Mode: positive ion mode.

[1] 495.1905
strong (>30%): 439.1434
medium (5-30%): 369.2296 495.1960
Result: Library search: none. Formula candidates: C22H31N4O7S+ 0.14. Retention 4.6 min.

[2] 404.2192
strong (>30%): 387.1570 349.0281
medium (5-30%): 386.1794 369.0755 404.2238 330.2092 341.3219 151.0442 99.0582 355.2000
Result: Best ion formula, uncertain: C22H26N7O+. A better scan would help confirm this. Some main peaks are unassigned, so the spectrum may be mixed. Retention 4.6 min.

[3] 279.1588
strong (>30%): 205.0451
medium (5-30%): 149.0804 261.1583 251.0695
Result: Best ion formula, uncertain: C16H23O4+. Some main peaks are unassigned, so the spectrum may be mixed. Retention 4.7 min.

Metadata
MS platform: LTQ Velos ETD
This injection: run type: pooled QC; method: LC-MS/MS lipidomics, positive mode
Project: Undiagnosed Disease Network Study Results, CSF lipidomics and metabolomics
